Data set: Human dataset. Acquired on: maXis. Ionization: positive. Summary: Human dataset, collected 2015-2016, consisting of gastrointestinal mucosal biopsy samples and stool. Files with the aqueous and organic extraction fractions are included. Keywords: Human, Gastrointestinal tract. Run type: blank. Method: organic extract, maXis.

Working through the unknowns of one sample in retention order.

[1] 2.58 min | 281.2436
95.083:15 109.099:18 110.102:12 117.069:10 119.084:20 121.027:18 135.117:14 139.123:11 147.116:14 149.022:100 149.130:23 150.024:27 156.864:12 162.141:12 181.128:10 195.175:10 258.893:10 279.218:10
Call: No confident formula. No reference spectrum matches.

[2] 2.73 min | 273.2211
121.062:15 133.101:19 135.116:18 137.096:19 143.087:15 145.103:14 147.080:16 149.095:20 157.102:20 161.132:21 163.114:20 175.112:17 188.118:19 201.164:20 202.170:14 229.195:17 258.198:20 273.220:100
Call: Best ion formula, uncertain: C19H29O+.
Possible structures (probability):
CC12CCC3C(CCC4CCCCC43C)C1=CC(=O)C2 as [M+H]+ (in silico) (0.04)
C=C1CCCC2(C)CCC34C(C)C(=O)CC3(C)CCC124 as [M+H]+ (0.04)
C=CC1(C)CCC2C(=CCC3C(C)C(=O)CCC23C)C1 as [M+H]+ (0.03)
Dihydrotestosterone, CC12CCC3C(CCC4CC(=O)CCC43C)C1CCC2O as [M+H-H2O]+ (0.03)
none of these (0.86)

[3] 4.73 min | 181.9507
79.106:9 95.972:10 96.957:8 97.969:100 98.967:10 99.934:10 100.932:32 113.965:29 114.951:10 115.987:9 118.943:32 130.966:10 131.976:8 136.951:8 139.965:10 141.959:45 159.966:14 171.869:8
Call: Likely inorganic or metal-containing ion.

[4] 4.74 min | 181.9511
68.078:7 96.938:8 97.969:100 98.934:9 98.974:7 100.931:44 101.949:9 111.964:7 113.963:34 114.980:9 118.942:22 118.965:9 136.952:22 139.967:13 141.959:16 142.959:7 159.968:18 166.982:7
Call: Likely inorganic or metal-containing ion.

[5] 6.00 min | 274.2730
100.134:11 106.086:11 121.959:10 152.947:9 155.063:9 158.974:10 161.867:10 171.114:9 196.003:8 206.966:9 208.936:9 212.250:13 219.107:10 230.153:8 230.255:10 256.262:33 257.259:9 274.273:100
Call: Losses from the precursor: H2O to 256.262. Best ion formula, uncertain: C16H36NO2+.

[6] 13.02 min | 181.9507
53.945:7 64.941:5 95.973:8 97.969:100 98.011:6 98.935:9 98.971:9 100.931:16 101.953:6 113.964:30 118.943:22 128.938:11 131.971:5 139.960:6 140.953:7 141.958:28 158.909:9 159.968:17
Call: Likely inorganic or metal-containing ion.

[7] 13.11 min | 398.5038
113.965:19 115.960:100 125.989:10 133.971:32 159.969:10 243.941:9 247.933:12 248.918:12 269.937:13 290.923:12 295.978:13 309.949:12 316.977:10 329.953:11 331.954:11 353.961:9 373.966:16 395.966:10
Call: Likely inorganic or metal-containing ion. A better scan would help confirm this.

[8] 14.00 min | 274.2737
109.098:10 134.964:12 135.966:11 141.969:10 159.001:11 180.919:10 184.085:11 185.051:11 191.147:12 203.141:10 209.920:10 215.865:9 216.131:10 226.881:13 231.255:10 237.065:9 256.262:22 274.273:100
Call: Losses from the precursor: H2O to 256.262. Ion formula C16H36NO2+; adduct and structure open.

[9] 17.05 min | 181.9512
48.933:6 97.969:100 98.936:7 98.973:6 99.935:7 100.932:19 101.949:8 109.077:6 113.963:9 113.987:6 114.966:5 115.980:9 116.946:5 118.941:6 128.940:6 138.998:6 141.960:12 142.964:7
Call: Likely inorganic or metal-containing ion.

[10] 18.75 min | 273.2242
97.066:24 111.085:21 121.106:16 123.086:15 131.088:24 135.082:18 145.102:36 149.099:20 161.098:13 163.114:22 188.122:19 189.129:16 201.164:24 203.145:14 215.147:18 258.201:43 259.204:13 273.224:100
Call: Low-mass fragments fit 97.066 C6H9O+. No confident formula. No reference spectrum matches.
